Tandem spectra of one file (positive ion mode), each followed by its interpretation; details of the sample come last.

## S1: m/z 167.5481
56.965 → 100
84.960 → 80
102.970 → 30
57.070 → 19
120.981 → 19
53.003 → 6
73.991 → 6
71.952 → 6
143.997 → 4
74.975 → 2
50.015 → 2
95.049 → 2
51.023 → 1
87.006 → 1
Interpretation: Likely inorganic or metal-containing ion. Observed at 497 s.

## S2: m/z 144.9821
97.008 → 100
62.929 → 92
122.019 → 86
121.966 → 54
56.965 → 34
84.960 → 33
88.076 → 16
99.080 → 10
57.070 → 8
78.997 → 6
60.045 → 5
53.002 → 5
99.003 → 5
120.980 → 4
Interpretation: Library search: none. No formula scored well. Observed at 506 s.

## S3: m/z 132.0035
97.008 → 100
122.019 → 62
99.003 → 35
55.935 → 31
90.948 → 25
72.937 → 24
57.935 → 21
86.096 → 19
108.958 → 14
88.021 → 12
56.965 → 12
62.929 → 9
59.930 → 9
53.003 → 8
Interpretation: Likely inorganic or metal-containing ion. This scan alone may not settle the call. Observed at 508 s.

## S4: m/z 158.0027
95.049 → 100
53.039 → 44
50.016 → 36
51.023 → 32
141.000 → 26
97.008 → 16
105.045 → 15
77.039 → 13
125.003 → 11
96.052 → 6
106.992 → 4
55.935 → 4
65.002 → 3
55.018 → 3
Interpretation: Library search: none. No formula scored well. Fragments with one fitting formula: 51.023 C4H3+. Observed at 504 s.

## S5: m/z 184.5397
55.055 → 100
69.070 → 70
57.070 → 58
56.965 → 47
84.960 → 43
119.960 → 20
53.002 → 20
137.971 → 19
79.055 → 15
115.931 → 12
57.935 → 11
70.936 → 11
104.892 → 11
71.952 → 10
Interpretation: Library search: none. No formula scored well. Observed at 503 s.

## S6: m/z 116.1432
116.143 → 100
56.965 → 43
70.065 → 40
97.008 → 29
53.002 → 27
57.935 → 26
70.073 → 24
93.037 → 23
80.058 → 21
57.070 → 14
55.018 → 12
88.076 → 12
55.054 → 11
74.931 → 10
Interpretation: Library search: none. No formula scored well. Losses from the precursor: C3H9N to 57.070. Fragments with one fitting formula: 57.070 C4H9+. Observed at 504 s.

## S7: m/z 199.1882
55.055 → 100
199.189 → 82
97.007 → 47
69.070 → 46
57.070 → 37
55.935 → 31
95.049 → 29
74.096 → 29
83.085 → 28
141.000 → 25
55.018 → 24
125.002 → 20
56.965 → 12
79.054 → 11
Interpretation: Likely formula C12H23NO ([M+H]+, ion C12H24NO+). What was isolated is the M+1 isotope of that ion. Observed at 497 s.

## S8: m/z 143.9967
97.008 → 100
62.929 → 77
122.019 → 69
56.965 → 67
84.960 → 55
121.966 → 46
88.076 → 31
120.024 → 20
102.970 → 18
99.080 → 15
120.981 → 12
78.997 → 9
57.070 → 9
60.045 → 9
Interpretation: Likely inorganic or metal-containing ion. This scan alone may not settle the call. Observed at 501 s.

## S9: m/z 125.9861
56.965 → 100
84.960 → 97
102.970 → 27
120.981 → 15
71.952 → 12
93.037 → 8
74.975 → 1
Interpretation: Likely inorganic or metal-containing ion. Observed at 498 s.

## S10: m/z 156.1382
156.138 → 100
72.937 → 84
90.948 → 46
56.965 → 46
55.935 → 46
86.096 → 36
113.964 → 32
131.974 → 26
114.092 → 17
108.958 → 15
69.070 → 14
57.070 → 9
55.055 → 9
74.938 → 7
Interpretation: Best ion formula, uncertain: C9H18NO+. The call may need more than this one scan. Much of the strong signal is not assigned to this ion. Observed at 496 s.

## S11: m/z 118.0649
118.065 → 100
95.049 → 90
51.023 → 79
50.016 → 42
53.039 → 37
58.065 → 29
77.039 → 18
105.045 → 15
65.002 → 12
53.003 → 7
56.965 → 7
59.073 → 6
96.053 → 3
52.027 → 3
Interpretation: The ion is C8H8N+. Observed at 505 s.
Peak assignments: 118.065: precursor | 77.039: C6H5+ | 53.039: C4H5+ | 51.023: C4H3+ | 50.016: C4H2+•

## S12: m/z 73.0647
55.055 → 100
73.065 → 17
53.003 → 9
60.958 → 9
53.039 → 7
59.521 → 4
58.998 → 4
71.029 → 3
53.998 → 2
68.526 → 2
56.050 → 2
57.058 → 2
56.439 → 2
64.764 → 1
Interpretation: Likely formula C4H8O ([M+H]+, ion C4H9O+). Class: Organooxygen compounds. Observed at 495 s.
Candidates for C4H8O [M+H]+, with the chance of each: 2-methylpropanal, CC(C)C=O: 0.33 | Butanone, CCC(C)=O: 0.11 | other: 0.56
Peak assignments: 73.065: precursor | 55.055: C4H7+

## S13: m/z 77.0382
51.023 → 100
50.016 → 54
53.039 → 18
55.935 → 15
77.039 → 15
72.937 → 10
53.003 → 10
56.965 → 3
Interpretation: Best ion formula, uncertain: C6H5+. May be an in-source fragment. Observed at 502 s.
Peak assignments: 77.039: precursor | 51.023: C4H3+ | 50.016: C4H2+•

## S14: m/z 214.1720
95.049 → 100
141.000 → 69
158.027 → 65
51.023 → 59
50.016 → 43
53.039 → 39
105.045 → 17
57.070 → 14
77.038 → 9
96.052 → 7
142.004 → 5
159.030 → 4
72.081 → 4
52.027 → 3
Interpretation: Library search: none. No formula scored well. Observed at 503 s.

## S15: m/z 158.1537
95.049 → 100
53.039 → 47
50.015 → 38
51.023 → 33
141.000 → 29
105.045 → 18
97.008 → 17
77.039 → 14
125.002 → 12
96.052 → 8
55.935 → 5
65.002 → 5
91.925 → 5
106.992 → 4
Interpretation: Best ion formula, uncertain: C9H20NO+. The call may need more than this one scan. Much of the strong signal is not assigned to this ion. Observed at 495 s.

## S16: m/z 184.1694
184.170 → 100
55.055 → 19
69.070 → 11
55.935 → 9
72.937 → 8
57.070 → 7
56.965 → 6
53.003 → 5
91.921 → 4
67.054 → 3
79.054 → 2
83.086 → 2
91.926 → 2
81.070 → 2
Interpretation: Best ion formula, uncertain: C11H22NO+. Observed at 501 s.
Peak assignments: 184.170: precursor | 83.086: C6H11+ | 81.070: C6H9+ | 79.054: C6H7+ | 69.070: C5H9+ | 67.054: C5H7+ | 57.070: C4H9+ | 55.055: C4H7+ | 53.003: C3HO+

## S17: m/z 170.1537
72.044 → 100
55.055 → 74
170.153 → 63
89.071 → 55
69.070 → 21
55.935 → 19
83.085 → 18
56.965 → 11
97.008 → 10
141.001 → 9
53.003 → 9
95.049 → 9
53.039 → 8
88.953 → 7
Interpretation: Likely formula C10H19NO ([M+H]+, ion C10H20NO+). Observed at 506 s.
Peak assignments: 170.153: precursor | 83.085: C6H11+ | 72.044: C3H6NO+ | 69.070: C5H9+ | 55.055: C4H7+ | 53.039: C4H5+ | 53.003: C3HO+

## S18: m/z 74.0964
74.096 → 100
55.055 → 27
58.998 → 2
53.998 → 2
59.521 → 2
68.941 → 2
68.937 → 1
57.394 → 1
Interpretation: Best ion formula, uncertain: C4H12N+. Observed at 504 s.

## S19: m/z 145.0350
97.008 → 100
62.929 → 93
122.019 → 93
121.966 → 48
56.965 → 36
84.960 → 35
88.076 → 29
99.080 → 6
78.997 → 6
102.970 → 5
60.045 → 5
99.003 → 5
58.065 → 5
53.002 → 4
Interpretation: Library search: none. No formula scored well. Observed at 501 s.

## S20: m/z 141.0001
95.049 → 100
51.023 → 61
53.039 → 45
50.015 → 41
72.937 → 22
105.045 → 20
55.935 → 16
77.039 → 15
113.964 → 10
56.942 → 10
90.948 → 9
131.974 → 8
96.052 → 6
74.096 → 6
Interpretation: The ion is C6H5O2S+. Much of the strong signal is not assigned to this ion. Observed at 499 s.

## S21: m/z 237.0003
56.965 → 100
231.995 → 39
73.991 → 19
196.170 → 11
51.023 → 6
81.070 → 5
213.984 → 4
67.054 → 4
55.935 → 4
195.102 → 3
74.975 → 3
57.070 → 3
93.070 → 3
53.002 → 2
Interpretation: Reads as calcium adduct ion (CaC8H9N2O2S+). Observed at 503 s.

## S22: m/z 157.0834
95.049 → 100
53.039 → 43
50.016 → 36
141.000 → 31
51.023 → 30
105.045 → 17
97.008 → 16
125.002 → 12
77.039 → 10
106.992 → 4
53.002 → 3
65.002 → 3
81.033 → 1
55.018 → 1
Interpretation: Best ion formula, uncertain: C6H14NaO3+. The call may need more than this one scan. Observed at 506 s.

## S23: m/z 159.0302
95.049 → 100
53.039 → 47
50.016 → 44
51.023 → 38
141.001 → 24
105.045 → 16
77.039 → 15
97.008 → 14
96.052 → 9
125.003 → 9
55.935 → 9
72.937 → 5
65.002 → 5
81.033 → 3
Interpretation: The ion is C6H8NO2S+. Class: Benzene and substituted derivatives. What was isolated is the M+1 isotope of that ion. Observed at 502 s.

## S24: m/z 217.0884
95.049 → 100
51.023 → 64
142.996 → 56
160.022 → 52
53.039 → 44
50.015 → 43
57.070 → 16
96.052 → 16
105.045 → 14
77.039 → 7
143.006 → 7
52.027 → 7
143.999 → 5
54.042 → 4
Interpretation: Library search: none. No formula scored well. Fragments with one fitting formula: 95.049 C6H7O+, 57.070 C4H9+, 53.039 C4H5+, 51.023 C4H3+. Observed at 507 s.

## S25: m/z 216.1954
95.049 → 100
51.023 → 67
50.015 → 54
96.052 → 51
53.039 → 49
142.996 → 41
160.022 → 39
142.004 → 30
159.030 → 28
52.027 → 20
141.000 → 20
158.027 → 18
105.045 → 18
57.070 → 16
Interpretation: The ion is C12H26NO2+. This ion alone may not settle the call. Much of the strong signal is not assigned to this ion. Observed at 507 s.

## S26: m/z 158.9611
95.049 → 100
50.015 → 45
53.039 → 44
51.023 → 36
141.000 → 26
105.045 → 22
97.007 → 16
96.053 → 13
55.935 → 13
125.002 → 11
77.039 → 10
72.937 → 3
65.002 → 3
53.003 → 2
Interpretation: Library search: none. No formula scored well. Observed at 497 s.

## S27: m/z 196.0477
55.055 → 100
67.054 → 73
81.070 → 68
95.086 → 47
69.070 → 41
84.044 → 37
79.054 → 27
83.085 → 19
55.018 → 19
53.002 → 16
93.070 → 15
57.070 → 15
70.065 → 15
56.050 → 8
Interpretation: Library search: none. No formula scored well. Fragments with one fitting formula: 84.044 C4H6NO+, 56.050 C3H6N+, 55.018 C3H3O+. Observed at 497 s.

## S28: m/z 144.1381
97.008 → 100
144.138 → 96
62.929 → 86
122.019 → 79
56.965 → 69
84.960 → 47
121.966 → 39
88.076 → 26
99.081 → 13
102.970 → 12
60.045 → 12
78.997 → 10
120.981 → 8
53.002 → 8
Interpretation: Likely formula C8H17NO ([M+H]+, ion C8H18NO+). Much of the strong signal is not assigned to this ion. Observed at 507 s.

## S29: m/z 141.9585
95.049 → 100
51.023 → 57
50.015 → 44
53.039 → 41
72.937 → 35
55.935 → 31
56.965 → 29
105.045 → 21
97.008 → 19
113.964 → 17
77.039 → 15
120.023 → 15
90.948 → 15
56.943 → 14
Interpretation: Reads as iron adduct ion (FeC3H4NO2+). Observed at 496 s.

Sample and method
Sample origin: Homo sapiens
Instrument: Q Exactive
Material: plasma
Clinical group: first episode psychosis
Title: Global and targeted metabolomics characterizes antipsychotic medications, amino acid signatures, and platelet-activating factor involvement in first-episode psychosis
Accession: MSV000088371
